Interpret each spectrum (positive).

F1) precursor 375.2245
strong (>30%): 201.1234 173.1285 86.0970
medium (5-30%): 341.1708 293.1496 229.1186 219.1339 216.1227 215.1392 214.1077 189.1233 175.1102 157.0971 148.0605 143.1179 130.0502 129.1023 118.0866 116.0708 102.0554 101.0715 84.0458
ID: Tentative composition C16H31N4O6+. A better scan would help confirm this. RT = 0.7 min.
Fragment ions: 86.0970 = C5H12N+ | 101.0715 = C4H9N2O+ | 102.0554 = C4H8NO2+ | 116.0708 = C5H10NO2+ | 118.0866 = C5H12NO2+ | 129.1023 = C6H13N2O+ | 130.0502 = C5H8NO3+ | 143.1179 = C7H15N2O+ | 148.0605 = C5H10NO4+ | 157.0971 = C7H13N2O2+ | 173.1285 = C8H17N2O2+ | 175.1102 = C10H13N3+• | 189.1233 = C8H17N2O3+ | 201.1234 = C9H17N2O3+ | 214.1077 = C10H16NO4+ | 215.1392 = C10H19N2O3+ | 216.1227 = C10H18NO4+ | 219.1339 = C9H19N2O4+ | 229.1186 = C10H17N2O4+ | 293.1496 = C15H21N2O4+

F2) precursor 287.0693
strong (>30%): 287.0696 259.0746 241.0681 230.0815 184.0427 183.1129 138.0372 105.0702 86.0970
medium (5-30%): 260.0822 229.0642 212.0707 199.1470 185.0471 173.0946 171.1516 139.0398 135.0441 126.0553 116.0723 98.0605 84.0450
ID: Ion C11H15N2O5S+, likely [M+H]+ of C11H14N2O5S; structure open. RT = 0.8 min.
Fragment ions: 84.0450 = C4H6NO+ | 86.0970 = C5H12N+ | 98.0605 = C5H8NO+ | 105.0702 = C8H9+ | 126.0553 = C6H8NO2+ | 135.0441 = C8H7O2+ | 138.0372 = C7H8NS+ | 183.1129 = C9H15N2O2+ | 184.0427 = C8H10NO2S+ | 229.0642 = C9H13N2O3S+ | 259.0746 = C10H15N2O4S+ | 287.0696 = C11H15N2O5S+ precursor

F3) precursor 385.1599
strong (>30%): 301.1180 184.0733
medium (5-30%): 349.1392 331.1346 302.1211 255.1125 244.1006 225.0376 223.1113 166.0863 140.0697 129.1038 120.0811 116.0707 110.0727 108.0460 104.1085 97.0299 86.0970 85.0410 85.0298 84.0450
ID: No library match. Formula: undetermined. Neutral losses: 2 H2O to 349.1392. Fragments with one fitting formula: 120.0811 C8H10N+, 116.0707 C5H10NO2+, 86.0970 C5H12N+, 84.0450 C4H6NO+. RT = 0.9 min

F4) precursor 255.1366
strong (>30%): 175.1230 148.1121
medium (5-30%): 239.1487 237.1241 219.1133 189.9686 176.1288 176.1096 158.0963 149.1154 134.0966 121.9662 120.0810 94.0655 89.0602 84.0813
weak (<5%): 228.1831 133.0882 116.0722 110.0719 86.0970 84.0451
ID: [M+H]+ of C12H18N2O4; a weak lead is pyrraline, NC(CCCCn1c(C=O)ccc1CO)C(=O)O or something close to it. RT = 0.8 min.
Structure candidates for C12H18N2O4 [M+H]+, most likely first: pyrraline, NC(CCCCn1c(C=O)ccc1CO)C(=O)O, p=0.35 | not listed, p=0.65
Fragment ions: 84.0451 = C4H6NO+ | 84.0813 = C5H10N+ | 86.0970 = C5H12N+ | 89.0602 = C4H9O2+ | 94.0655 = C6H8N+ | 120.0810 = C8H10N+ | 134.0966 = C9H12N+ | 148.1121 = C10H14N+ | 158.0963 = C11H12N+ | 175.1230 = C11H15N2+ | 219.1133 = C12H15N2O2+ | 237.1241 = C12H17N2O3+

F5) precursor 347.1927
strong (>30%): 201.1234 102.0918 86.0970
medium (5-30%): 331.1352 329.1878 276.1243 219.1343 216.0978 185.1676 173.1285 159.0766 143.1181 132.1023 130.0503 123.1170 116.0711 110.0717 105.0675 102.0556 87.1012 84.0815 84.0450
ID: Tentative composition C14H27N4O6+. RT = 0.7 min.
Structure candidates for C14H26N4O6 [M+H]+, most likely first: Leu-Ser-Gln, CC(C)CC(N)C(=O)NC(CO)C(=O)NC(CCC(N)=O)C(=O)O, p=0.14 | Gln-Ser-Ile, CCC(C)C(NC(=O)C(CO)NC(=O)C(N)CCC(N)=O)C(=O)O, p=0.06 | Ser-Leu-Gln, CC(C)CC(NC(=O)C(N)CO)C(=O)NC(CCC(N)=O)C(=O)O, p=0.06 | Ser-Ile-Gln, CCC(C)C(NC(=O)C(N)CO)C(=O)NC(CCC(N)=O)C(=O)O, p=0.06 | Gln-Ile-Ser, CCC(C)C(NC(=O)C(N)CCC(N)=O)C(=O)NC(CO)C(=O)O, p=0.05 | not listed, p=0.63
Fragment ions: 84.0450 = C4H6NO+ | 84.0815 = C5H10N+ | 86.0970 = C5H12N+ | 102.0556 = C4H8NO2+ | 102.0918 = C5H12NO+ | 110.0717 = C5H8N3+ | 116.0711 = C5H10NO2+ | 123.1170 = C9H15+ | 130.0503 = C5H8NO3+ | 132.1023 = C6H14NO2+ | 143.1181 = C7H15N2O+ | 159.0766 = C6H11N2O3+ | 173.1285 = C8H17N2O2+ | 201.1234 = C9H17N2O3+ | 216.0978 = C8H14N3O4+ | 219.1343 = C9H19N2O4+

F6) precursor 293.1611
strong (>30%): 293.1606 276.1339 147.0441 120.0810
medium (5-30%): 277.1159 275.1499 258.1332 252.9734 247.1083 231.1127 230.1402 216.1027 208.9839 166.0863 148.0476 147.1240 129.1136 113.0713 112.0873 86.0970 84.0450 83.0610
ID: Ion C14H21N4O3+, likely [M+H]+ of C14H20N4O3; structure open. A better scan would help confirm this. RT = 0.9 min.
Structure candidates for C14H20N4O3 [M+H]+, most likely first: N=C(N)NCC(O)CCNC(=O)C=Cc1ccc(O)cc1, p=0.39 | NC(N)=NCCC(O)CNC(=O)C=Cc1ccc(O)cc1, p=0.03 | not listed, p=0.58
Fragment ions: 83.0610 = C4H7N2+ | 84.0450 = C4H6NO+ | 86.0970 = C5H12N+ | 112.0873 = C5H10N3+ | 113.0713 = C5H9N2O+ | 120.0810 = C8H10N+ | 129.1136 = C5H13N4+ | 147.0441 = C9H7O2+ | 147.1240 = C5H15N4O+ | 166.0863 = C9H12NO2+ | 216.1027 = C13H14NO2+ | 231.1127 = C13H15N2O2+ | 247.1083 = C13H15N2O3+ | 275.1499 = C14H19N4O2+ | 276.1339 = C14H18N3O3+ | 293.1606 = C14H21N4O3+ precursor

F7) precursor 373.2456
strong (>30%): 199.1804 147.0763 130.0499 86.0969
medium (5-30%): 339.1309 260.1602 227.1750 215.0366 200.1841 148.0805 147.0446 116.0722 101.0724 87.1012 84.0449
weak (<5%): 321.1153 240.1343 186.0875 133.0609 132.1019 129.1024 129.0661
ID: [M+H]+ of C17H32N4O5; a weak lead is Ile-Ile-Gln, CCC(C)C(N)C(=O)NC(C(=O)NC(CCC(N)=O)C(=O)O)C(C)CC or something close to it. Likely class: Polypeptides. RT = 1.0 min.
Structure candidates for C17H32N4O5 [M+H]+, most likely first: Leu-Leu-Gln, CC(C)CC(N)C(=O)NC(CC(C)C)C(=O)NC(CCC(N)=O)C(=O)O, p=0.12 | Ile-Ile-Gln, CCC(C)C(N)C(=O)NC(C(=O)NC(CCC(N)=O)C(=O)O)C(C)CC, p=0.09 | Leu-Ile-Gln, CCC(C)C(NC(=O)C(N)CC(C)C)C(=O)NC(CCC(N)=O)C(=O)O, p=0.08 | Ile-Leu-Gln, CCC(C)C(N)C(=O)NC(CC(C)C)C(=O)NC(CCC(N)=O)C(=O)O, p=0.07 | not listed, p=0.64
Fragment ions: 84.0449 = C4H6NO+ | 86.0969 = C5H12N+ | 130.0499 = C5H8NO3+ | 132.1019 = C6H14NO2+ | 147.0446 = C9H7O2+ | 147.0763 = C5H11N2O3+ | 199.1804 = C11H23N2O+ | 227.1750 = C12H23N2O2+ | 240.1343 = C11H18N3O3+ | 260.1602 = C11H22N3O4+

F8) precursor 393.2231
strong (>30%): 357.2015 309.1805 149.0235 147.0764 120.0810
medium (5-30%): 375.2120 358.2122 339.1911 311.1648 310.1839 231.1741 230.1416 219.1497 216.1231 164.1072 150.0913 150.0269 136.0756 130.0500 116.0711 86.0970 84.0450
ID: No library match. Candidate ion formulas, none certain: C17H33N2O8+ (92% of fragment height). If right, neutral C17H32N2O8, [M+H]+. If C17H33N2O8+: fragments: 375.2120 C17H31N2O7+, 357.2015 C17H29N2O6+, 339.1911 C17H27N2O5+, 309.1805 C16H25N2O4+, 231.1741 C16H23O+, 216.1231 C10H18NO4+, 164.1072 C10H14NO+, 150.0913 C9H12NO+, 149.0235 C8H5O3+, 147.0764 C5H11N2O3+, 136.0756 C8H10NO+, 130.0500 C5H8NO3+, 120.0810 C8H10N+, 116.0711 C5H10NO2+, 86.0970 C5H12N+, 84.0450 C4H6NO+. Neutral losses: H2O to 375.2120, 2 H2O to 357.2015, 3 H2O to 339.1911. RT = 0.9 min

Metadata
Listed for the study as a whole: Homo sapiens, environmental samples
MS platform: Orbitrap (Q-Exactive)
Study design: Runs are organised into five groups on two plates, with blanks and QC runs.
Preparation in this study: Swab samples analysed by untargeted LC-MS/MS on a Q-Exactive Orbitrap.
Material: swab
Repository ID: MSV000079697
